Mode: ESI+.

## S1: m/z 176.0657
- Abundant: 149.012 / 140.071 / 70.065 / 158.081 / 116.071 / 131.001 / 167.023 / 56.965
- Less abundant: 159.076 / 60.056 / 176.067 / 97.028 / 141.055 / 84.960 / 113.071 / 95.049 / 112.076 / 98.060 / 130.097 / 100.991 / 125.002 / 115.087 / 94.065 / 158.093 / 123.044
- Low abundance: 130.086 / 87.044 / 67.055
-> Low-mass fragments fit 113.071 C5H9N2O+, 98.060 C5H8NO+. No confident formula. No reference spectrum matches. tR 19 s.

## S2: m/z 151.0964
- Abundant: 89.060 [C4H9O2+ (loss of C2H6O2)] / 128.019 / 100.024
- Less abundant: 105.003 / 88.076 / 118.028 / 86.993 / 110.009 / 146.030 / 82.014 / 118.035 / 109.023
- Low abundance: 129.020 / 68.982 / 107.070 / 56.965 / 133.032 / 107.960 / 59.073 / 104.053 / 90.063 / 56.050 / 87.044 / 101.025 / 70.065 / 133.086 / 151.097 [C6H15O4+ (precursor)] / 79.054
-> [M+H]+ of C6H14O4, probably Triethylene glycol, OCCOCCOCCO. Class: Organooxygen compounds. tR 22 s.
Structure candidates for C6H14O4 [M+H]+, most likely first: Triethylene glycol, OCCOCCOCCO 0.78; not listed 0.22

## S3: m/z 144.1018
- Abundant: 144.102 [C7H14NO2+ (precursor)] / 84.960
- Less abundant: 126.091 [C7H12NO+ (loss of H2O)] / 128.107 / 81.070 [C6H9+ (loss of CH5NO2)] / 86.096 [C5H12N+ (loss of C2H2O2)] / 109.065 [C7H9O+ (loss of H2O + NH3)] / 99.044 [C5H7O2+ (loss of C2H7N)]
- Low abundance: 102.970 / 127.075 [C7H11O2+ (loss of NH3)] / 98.096 [C6H12N+ (loss of CH2O2)] / 72.081 [C4H10N+ (loss of C3H4O2)] / 71.049 [C4H7O+ (loss of C3H7NO)] / 127.039 / 72.045 [C3H6NO+ (loss of C4H8O)] / 79.054 [C6H7+ (loss of CH7NO2)] / 69.070 [C5H9+ (loss of C2H5NO2)] / 56.965 / 98.060 / 86.060 / 120.981 / 130.017 / 81.034 / 85.028 / 56.050 / 120.023 / 84.081 / 88.039
-> Ion formula probably C7H14NO2+. tR 20 s.

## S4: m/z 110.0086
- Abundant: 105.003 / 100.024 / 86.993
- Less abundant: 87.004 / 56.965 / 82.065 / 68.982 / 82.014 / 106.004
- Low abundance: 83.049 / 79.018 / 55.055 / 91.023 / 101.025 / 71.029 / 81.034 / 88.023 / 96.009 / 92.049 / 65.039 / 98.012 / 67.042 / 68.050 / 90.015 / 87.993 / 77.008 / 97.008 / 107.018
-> Likely magnesium adduct ion: MgC3H4NO2+. tR 21 s.

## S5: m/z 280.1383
- Abundant: 262.128 [C11H20NO6+ (loss of H2O)] / 248.967
- Less abundant: 244.118 [C11H18NO5+ (loss of 2 H2O)] / 196.097 [C10H14NO3+ (loss of CH8O4)] / 280.139 [C11H22NO7+ (precursor)] / 130.084 / 234.952 / 112.074 / 84.079 / 118.084 / 216.123 [C10H18NO4+ (loss of CH2O2 + H2O)] / 101.058 / 199.005 / 72.079 / 263.131 / 100.074 / 144.102 [C7H14NO2+ (loss of C4H8O5)] / 162.998
- Low abundance: 226.107 [C11H16NO4+ (loss of 3 H2O)] / 208.097 [C11H14NO3+ (loss of H8O4)] / 86.095 / 262.982 / 210.984 / 132.100 / 142.086 / 97.027 / 266.977 / 176.092
-> C11H22NO7+; most likely C11H21NO7 as [M+H]+. No structure assigned. A better scan would help confirm this. tR 21 s.
Structure candidates for C11H21NO7 [M+H]+, most likely first: CC(C)C(NCC(=O)C(O)C(O)C(O)CO)C(=O)O 0.06; CC(C)C(NC(C=O)C(O)C(O)C(O)CO)C(=O)O 0.04; N-(1-deoxy-fructopyranos-1-yl)-valine betaine, CC(C)C(NCC1(O)OCC(O)C(O)C1O)C(=O)O 0.04; N-(1-Deoxy-1-fructosyl)valine, CC(C)C(NCC1(O)OC(CO)C(O)C1O)C(=O)O 0.03; not listed 0.83

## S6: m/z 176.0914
- Abundant: 70.065 [C4H8N+ (loss of C3H6O4)] / 116.071 [C5H10NO2+ (loss of C2H4O2)] / 60.056 / 140.071 [C7H10NO2+ (loss of 2 H2O)] / 72.081 [C4H10N+ (loss of C3H4O4)] / 176.092 [C7H14NO4+ (precursor)] / 158.081 [C7H12NO3+ (loss of H2O)] / 130.097
- Less abundant: 87.044 [C4H7O2+ (loss of C3H7NO2)] / 158.093 / 125.002 / 149.012 / 113.036 / 118.086 [C5H12NO2+ (loss of C2H2O2)] / 104.031 / 56.965 / 131.019 / 129.102 / 97.028 [C5H5O2+ (loss of C2H9NO2)] / 130.086 [C6H12NO2+ (loss of CH2O2)] / 98.060 [C5H8NO+ (loss of C2H6O3)] / 71.069 / 130.123 / 117.074 / 141.055 [C7H9O3+ (loss of H2O + NH3)] / 159.076 / 118.028 / 112.087
-> C7H14NO4+; most likely C7H13NO4 as [M+H]+. No structure assigned. tR 22 s.

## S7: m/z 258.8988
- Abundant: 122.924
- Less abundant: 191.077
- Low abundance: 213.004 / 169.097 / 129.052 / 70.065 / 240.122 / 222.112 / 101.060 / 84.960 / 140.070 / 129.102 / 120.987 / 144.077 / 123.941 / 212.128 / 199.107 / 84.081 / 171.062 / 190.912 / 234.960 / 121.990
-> Reads as inorganic or metal-containing ion. A better scan would help confirm this. tR 19 s.

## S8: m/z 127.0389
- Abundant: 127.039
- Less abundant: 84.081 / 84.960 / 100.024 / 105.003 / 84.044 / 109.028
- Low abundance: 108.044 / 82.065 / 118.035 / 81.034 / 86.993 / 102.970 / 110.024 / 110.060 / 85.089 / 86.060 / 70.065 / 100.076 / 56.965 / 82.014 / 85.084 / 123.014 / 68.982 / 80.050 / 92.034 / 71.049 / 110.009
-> Precursor loses H2O to 109.028, CH2O2 to 81.034. Low-mass fragments fit 109.028 C6H5O2+, 81.034 C5H5O+, 71.049 C4H7O+. No confident formula. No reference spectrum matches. tR 22 s.

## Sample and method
Organism: Homo sapiens
Acquired on: Q Exactive
Study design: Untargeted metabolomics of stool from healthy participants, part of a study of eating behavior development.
Clinical group: healthy
Material: stool
Method: C18 RP-UHPLC, Q Exactive, positive mode
Extract: ethanol-water (9:1)
Title: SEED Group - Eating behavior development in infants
